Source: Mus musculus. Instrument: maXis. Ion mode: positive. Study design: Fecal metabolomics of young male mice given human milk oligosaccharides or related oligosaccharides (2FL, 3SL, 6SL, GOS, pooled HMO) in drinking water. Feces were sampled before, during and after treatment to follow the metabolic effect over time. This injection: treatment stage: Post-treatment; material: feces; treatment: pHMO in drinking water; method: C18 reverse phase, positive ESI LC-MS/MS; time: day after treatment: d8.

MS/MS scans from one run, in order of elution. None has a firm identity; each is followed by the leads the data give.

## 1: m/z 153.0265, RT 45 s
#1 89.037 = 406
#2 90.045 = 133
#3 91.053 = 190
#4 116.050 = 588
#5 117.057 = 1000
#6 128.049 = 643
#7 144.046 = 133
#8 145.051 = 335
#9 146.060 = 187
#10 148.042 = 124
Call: Not annotated.

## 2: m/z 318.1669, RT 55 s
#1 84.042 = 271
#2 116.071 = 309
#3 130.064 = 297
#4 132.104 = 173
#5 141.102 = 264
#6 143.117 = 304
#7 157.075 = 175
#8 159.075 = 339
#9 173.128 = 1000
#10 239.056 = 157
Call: Ion formula probably C13H24N3O6+. The call may need more than this one scan. Estimated probability 0.71.
Annotated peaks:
116.071 C5H10NO2+
130.064 C9H8N+
141.102 C7H13N2O+
143.117 C7H15N2O+
157.075 C10H9N2+
159.075 C6H11N2O3+
173.128 C8H17N2O2+

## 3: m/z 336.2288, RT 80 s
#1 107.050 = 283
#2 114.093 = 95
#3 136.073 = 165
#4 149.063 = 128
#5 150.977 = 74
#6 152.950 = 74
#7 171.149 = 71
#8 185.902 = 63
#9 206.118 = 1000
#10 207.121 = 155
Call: C18H30N3O3+; most likely C18H29N3O3 as [M+H]+. No structure assigned. Class: Phenols. A better scan would help confirm this. Estimated probability 0.91.
Annotated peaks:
107.050 C7H7O+
171.149 C9H19N2O+
206.118 C12H16NO2+
Candidates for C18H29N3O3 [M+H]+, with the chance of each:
CC(=O)NCCCCNCCCNC(=O)CCc1ccc(O)cc1 (in silico) 0.20
something else 0.80

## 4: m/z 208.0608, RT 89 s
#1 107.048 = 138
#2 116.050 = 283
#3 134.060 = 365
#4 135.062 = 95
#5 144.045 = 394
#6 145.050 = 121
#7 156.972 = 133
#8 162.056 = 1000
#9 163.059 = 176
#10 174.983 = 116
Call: The ion is C10H10NO4+. A better scan would help confirm this.

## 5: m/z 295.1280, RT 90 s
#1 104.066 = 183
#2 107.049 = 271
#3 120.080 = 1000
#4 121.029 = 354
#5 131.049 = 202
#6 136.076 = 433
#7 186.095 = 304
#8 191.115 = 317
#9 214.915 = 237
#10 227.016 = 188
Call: Ion formula probably C14H19N2O5+.

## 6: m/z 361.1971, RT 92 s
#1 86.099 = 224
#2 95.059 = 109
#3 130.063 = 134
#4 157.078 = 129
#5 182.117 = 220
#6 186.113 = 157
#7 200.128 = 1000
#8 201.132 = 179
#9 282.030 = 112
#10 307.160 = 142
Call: The ion is C16H29N2O7+. A better scan would help confirm this. Estimated probability 0.92.
Annotated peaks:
95.059 C5H7N2+
182.117 C10H16NO2+
186.113 C9H16NO3+
200.128 C10H18NO3+

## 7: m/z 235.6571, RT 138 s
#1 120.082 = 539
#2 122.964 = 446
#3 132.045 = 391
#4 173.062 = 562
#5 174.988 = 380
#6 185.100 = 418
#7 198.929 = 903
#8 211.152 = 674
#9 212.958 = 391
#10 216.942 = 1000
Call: Unknown.

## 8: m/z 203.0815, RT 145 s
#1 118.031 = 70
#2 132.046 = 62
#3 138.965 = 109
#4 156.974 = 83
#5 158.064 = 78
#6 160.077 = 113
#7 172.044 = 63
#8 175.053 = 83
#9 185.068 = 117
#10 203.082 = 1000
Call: C11H11N2O2+; most likely C11H10N2O2 as [M+H]+. No structure assigned.

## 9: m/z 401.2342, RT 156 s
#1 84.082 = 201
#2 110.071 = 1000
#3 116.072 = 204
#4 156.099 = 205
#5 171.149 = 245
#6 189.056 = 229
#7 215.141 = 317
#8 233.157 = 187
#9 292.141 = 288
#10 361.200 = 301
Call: Fragments with one fitting formula: 116.072 C5H10NO2+.

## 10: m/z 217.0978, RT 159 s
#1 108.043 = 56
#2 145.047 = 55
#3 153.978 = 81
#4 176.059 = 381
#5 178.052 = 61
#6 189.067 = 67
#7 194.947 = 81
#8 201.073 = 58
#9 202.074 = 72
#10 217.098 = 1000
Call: C12H13N2O2+; most likely C12H12N2O2 as [M+H]+. No structure assigned.

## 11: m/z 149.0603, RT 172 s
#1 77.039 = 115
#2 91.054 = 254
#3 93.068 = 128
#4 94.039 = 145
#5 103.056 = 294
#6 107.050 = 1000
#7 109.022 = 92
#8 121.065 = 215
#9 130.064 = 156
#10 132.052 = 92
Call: C9H9O2+; most likely C9H8O2 as [M+H]+. No structure assigned. Estimated probability 0.83.
Annotated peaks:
77.039 C6H5+ (C3H4O2 lost)
91.054 C7H7+ (C2H2O2 lost)
107.050 C7H7O+ (C2H2O lost)
121.065 C8H9O+ (CO lost)

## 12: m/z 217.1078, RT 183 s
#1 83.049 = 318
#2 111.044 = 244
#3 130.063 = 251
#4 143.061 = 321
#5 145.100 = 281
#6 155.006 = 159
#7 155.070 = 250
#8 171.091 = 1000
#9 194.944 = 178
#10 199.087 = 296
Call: Ion formula probably C9H14N4NaO+. A better scan would help confirm this. Much of the strong signal is not assigned to this ion.

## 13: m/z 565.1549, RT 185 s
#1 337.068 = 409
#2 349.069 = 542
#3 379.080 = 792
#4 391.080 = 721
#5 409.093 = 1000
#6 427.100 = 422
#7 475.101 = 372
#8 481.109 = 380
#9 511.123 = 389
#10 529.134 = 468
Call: Precursor loses 2 H2O to 529.134, 3 H2O to 511.123.

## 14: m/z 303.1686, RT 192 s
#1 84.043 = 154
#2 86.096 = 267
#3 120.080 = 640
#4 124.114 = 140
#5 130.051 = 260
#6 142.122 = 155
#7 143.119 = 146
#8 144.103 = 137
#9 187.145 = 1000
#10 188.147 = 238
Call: Fragments with one fitting formula: 144.103 C7H14NO2+, 143.119 C7H15N2O+, 120.080 C8H10N+, 86.096 C5H12N+. Formula candidates: C10H28N2O6P+ 0.12.

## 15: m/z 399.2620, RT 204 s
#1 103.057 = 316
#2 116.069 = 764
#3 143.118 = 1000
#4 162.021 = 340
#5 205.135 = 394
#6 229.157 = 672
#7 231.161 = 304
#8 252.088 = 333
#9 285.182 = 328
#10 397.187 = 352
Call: Not annotated.

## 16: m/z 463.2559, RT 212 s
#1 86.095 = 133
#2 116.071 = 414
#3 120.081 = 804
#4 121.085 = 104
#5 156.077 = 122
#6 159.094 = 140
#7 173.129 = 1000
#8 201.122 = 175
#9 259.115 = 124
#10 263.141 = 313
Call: Ion formula probably C23H35N4O6+. Estimated probability 0.56.
Annotated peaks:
86.095 C5H12N+
116.071 C5H10NO2+
120.081 C8H10N+
156.077 C6H10N3O2+
173.129 C8H17N2O2+
201.122 C9H17N2O3+
263.141 C14H19N2O3+

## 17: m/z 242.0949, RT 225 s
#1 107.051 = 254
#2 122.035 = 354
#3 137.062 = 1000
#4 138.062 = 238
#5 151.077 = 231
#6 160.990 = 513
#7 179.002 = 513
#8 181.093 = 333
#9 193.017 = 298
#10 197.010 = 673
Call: Unknown.

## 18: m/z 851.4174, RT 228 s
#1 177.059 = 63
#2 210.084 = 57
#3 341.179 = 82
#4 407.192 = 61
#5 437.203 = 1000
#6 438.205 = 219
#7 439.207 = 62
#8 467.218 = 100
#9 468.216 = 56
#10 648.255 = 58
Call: Ion formula probably C46H60N4NaO10+. This ion alone may not settle the call. Estimated probability 0.71.
Annotated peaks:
210.084 C7H13N3NaO3+

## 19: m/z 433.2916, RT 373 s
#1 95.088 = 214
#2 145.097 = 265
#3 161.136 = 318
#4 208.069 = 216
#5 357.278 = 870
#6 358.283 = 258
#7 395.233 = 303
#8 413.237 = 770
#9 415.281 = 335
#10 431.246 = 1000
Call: Ion formula probably C24H42NaO5+. This ion alone may not settle the call. Much of the strong signal is not assigned to this ion.

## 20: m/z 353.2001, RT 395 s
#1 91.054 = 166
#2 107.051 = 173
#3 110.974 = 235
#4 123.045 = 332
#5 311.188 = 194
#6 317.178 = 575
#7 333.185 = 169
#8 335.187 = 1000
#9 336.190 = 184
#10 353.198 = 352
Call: Precursor loses H2O to 335.187, 2 H2O to 317.178, C2H2O to 311.188. Fragments with one fitting formula: 123.045 C7H7O2+, 91.054 C7H7+. Formula candidates: C17H29N4O2S+ 0.10.

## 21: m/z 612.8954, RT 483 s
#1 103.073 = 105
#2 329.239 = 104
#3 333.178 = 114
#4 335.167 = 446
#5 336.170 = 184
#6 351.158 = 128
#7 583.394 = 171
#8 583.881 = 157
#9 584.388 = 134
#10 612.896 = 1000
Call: Unassigned.

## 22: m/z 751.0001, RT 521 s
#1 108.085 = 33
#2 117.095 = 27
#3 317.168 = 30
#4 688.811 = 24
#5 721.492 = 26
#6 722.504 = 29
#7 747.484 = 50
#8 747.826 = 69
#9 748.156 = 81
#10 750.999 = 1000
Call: Not annotated.

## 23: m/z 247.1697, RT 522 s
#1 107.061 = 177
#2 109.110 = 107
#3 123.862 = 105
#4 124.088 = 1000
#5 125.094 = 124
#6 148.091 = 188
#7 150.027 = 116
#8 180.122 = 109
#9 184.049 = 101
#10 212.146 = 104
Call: The ion is C16H23O2+. Much of the strong signal is not assigned to this ion.

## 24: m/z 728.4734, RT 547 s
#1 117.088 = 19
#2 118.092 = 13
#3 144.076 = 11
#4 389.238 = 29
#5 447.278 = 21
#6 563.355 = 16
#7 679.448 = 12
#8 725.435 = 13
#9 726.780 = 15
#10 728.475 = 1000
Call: Fragments with one fitting formula: 144.076 C5H10N3O2+.

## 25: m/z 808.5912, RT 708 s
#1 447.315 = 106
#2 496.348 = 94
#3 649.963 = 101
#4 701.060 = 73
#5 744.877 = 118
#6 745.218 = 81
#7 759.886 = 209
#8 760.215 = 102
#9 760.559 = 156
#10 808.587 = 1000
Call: Unassigned.

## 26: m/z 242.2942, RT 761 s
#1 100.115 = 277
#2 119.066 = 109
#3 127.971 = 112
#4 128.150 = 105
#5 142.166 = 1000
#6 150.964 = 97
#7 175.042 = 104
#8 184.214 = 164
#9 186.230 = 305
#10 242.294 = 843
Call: Precursor loses C4H8 to 186.230.
